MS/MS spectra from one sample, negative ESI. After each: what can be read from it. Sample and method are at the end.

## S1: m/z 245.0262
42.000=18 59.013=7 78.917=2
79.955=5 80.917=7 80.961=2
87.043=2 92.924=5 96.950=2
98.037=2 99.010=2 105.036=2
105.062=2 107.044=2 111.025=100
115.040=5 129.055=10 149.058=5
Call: Formula candidates: C8H9N2O5S-, score 0.12. Low-mass fragments fit 59.013 C2H3O2-. Observed at 85 s.

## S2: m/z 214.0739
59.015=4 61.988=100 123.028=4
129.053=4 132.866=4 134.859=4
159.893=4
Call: Best ion formula, uncertain: C9H12NO5-. Class: Pyridines and derivatives. This ion alone may not settle the call. (p = 0.86). Observed at 86 s.

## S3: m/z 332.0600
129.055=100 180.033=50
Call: [M+Cl]- of C11H15N5O3S; probably 5'-methylthioadenosine, CSCC1OC(n2cnc3c(N)ncnc32)C(O)C1O or a near isomer. This ion alone may not settle the call. (p = 0.73). Observed at 86 s.
Fragment ions: 129.055: C6H9O3-

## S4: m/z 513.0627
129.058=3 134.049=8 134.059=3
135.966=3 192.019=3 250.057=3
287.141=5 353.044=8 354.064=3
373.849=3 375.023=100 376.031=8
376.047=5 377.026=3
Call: Formula candidates: C20H21N2O10S2-, score 0.09. Observed at 87 s.

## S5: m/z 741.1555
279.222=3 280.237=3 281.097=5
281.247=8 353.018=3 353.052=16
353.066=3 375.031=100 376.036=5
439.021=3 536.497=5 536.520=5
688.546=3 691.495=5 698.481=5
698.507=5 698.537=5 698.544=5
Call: Formula candidates: C31H33O21-, score 0.22. The spectrum may be mixed. Observed at 87 s.

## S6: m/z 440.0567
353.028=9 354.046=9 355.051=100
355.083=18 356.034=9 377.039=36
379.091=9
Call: Formula candidates: C20H14N3O7S-, score 0.13. Observed at 88 s.

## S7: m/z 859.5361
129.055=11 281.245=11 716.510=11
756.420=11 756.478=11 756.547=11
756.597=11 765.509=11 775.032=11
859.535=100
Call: Best ion formula, uncertain: C45H80O13P-. Observed at 88 s.

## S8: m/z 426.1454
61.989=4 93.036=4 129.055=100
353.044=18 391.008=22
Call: No annotation. The spectrum may be mixed. Observed at 90 s.

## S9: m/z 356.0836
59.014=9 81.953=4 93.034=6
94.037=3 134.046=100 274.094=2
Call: Formula candidates: C14H19N3O4PS-, score 0.08. Low-mass fragments fit 59.014 C2H3O2-. Observed at 90 s.

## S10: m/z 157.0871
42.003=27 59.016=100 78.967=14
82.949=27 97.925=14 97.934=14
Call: Best ion formula, uncertain: C8H13O3-. Some main peaks are unassigned, so the spectrum may be mixed. The spectrum may be mixed. Observed at 91 s.

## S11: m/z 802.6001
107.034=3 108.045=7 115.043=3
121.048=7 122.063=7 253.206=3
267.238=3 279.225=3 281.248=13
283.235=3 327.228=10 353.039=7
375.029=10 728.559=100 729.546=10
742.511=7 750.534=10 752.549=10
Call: Best ion formula, uncertain: C44H85NO9P-. (p = 0.75). Observed at 93 s.
Fragment ions: 108.045: C6H6NO-; 281.248: C18H33O2-; 728.559: C41H79NO7P- (loss of C3H6O2); 729.546: C41H78O8P- (loss of C3H7NO)

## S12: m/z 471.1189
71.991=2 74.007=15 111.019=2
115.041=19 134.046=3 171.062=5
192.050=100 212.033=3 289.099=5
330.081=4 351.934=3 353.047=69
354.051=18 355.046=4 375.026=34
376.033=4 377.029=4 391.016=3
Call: Formula candidates: C26H19N2O7-, score 0.09. Observed at 94 s.

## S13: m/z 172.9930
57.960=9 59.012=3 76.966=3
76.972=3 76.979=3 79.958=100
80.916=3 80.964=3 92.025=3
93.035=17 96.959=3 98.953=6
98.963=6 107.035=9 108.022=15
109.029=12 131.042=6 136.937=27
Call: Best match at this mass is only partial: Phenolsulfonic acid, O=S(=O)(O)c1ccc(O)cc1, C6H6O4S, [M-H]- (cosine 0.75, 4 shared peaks). Formula candidates: C6H5O4S-, score 0.42. Neutral losses: SO3 to 93.035. Observed at 95 s.

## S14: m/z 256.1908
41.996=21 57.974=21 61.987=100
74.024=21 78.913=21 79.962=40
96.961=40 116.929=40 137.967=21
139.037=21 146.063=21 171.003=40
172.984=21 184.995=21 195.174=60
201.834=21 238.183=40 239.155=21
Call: Low-mass fragments fit 74.024 C2H4NO2-. The spectrum may be mixed. Observed at 96 s.

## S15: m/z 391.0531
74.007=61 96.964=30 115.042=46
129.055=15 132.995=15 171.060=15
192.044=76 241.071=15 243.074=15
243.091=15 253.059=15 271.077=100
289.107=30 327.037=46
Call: Formula candidates: C16H15N4O4S2-, score 0.19. Neutral losses: CH2O2 + H2O to 327.037. Observed at 98 s.

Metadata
Organism or sample type: Homo sapiens
Instrument: ABI Sciex 6600 TripleTOF
Sample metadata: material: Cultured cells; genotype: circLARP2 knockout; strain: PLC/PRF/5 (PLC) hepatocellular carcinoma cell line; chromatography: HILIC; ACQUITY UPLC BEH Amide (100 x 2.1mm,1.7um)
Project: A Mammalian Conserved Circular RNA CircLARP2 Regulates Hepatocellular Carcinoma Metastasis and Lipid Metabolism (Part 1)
